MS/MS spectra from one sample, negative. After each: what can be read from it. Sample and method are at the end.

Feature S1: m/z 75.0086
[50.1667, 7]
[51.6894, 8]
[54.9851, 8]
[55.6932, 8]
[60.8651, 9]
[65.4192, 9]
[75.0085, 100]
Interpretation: Ion formula C2H3O3-; adduct and structure open. A better scan would help confirm this. RT 57 s. Collision energy 35.

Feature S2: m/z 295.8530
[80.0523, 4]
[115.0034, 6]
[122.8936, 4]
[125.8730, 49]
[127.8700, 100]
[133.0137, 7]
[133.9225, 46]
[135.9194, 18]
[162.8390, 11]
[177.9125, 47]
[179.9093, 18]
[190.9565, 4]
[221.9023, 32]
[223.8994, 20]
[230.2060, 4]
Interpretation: Reads as inorganic or metal-containing ion. RT 58 s. Collision energy 35.

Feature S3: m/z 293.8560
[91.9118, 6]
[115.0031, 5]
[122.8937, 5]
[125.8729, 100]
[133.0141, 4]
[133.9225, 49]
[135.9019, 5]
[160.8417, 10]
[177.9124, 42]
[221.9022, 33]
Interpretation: Reads as inorganic or metal-containing ion. RT 58 s. Collision energy 35.

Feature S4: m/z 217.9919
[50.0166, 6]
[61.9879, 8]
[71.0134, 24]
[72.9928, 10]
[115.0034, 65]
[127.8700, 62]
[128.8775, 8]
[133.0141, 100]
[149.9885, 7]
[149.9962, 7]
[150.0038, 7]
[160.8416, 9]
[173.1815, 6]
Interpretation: No confident match or formula. RT 58 s. Collision energy 35.

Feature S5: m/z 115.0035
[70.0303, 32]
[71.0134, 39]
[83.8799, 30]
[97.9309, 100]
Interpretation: Ion formula probably C4H3O4-. Much of the strong signal is not assigned to this ion. RT 59 s. Collision energy 35.

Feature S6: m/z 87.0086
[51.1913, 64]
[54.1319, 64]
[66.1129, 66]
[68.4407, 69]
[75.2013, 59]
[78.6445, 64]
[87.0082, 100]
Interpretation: Ion formula probably C3H3O3-. Another ion of the same compound would help confirm this. Much of the strong signal is not assigned to this ion. RT 59 s. Collision energy 35.

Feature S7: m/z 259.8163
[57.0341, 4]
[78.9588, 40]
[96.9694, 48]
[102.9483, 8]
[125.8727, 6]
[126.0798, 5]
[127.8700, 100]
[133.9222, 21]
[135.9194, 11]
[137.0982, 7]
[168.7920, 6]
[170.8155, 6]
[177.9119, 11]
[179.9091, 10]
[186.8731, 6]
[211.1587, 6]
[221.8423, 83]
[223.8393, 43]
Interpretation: Reads as inorganic or metal-containing ion. The spectrum may be mixed. RT 59 s. Collision energy 35.

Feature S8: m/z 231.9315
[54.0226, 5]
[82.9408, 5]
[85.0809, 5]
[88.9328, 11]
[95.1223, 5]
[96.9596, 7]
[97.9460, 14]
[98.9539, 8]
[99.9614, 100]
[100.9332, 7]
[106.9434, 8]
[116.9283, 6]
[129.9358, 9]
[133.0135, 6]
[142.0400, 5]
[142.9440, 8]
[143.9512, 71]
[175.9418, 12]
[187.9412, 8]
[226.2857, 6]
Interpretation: Reads as inorganic or metal-containing ion. RT 61 s. Collision energy 35.

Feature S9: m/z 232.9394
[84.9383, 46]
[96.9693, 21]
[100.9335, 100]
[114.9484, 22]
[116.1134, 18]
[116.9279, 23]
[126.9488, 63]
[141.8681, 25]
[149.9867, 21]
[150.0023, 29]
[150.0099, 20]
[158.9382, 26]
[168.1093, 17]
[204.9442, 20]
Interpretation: Reads as inorganic or metal-containing ion. RT 61 s. Collision energy 35.

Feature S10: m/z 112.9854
[68.9955, 100] [CF3-]
Interpretation: Likely Trifluoroacetic acid, O=C(O)C(F)(F)F (C2HF3O2, [M-H]-). Likely class: Carboxylic acids and derivatives. A better scan would help confirm this. RT 62 s. Collision energy 35.
Structure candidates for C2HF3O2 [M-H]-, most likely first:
- Trifluoroacetic acid, O=C(O)C(F)(F)F: 77%
- none of these: 23%

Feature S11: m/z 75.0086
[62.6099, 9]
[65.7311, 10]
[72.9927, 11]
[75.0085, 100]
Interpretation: Ion formula C2H3O3-; adduct and structure open. A better scan would help confirm this. RT 62 s. Collision energy 35.

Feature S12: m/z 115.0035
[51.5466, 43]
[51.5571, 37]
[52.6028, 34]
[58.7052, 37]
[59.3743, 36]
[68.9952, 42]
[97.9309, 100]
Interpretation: Ion formula C4H3O4-; adduct and structure open. A better scan would help confirm this. Much of the strong signal is not assigned to this ion. RT 64 s. Collision energy 35.

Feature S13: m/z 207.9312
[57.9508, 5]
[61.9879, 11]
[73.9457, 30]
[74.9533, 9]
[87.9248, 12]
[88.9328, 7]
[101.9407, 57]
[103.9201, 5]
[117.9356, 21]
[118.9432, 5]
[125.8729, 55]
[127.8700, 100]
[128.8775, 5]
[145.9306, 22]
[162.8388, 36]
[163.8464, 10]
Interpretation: Reads as inorganic or metal-containing ion. RT 64 s. Collision energy 35.

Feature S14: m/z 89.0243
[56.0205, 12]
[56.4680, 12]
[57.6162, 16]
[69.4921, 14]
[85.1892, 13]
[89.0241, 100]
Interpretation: Ion formula probably C3H5O3-. A better scan would help confirm this. RT 64 s. Collision energy 35.

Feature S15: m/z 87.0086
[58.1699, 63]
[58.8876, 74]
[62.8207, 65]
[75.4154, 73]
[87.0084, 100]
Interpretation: Ion formula probably C3H3O3-. Another ion of the same compound would help confirm this. Much of the strong signal is not assigned to this ion. RT 64 s. Collision energy 35.

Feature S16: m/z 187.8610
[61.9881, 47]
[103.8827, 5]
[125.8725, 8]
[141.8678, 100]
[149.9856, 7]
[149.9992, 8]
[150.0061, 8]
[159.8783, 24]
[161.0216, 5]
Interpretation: Reads as inorganic or metal-containing ion. RT 65 s. Collision energy 35.

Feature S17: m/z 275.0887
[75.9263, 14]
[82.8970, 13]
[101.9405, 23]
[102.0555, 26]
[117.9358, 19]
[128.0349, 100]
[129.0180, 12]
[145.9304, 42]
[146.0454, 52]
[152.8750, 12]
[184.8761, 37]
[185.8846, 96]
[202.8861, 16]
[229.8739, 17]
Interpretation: [M-H]- of C10H16N2O7; best candidate, uncertain: .gamma.-Glutamyl-L-glutamic Acid, NC(CCC(=O)NC(CCC(=O)O)C(=O)O)C(=O)O. Much of the strong signal is not assigned to this ion. RT 66 s. Collision energy 35.

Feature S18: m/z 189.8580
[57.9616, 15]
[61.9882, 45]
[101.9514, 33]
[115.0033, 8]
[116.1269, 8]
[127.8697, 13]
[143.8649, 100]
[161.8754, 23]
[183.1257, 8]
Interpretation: Reads as inorganic or metal-containing ion. RT 67 s. Collision energy 35.

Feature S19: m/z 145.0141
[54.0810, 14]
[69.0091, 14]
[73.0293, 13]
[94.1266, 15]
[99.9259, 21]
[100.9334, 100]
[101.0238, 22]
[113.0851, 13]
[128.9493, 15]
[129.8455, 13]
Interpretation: Ion formula C5H5O5-; adduct and structure open. Much of the strong signal is not assigned to this ion. RT 67 s. Collision energy 35.

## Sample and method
Organism: Vibrio cholerae
Mass spectrometer: Thermo Fusion Orbitrap
Method: rp neg
Material: bacterial cells
Strain: N16961 background
Project: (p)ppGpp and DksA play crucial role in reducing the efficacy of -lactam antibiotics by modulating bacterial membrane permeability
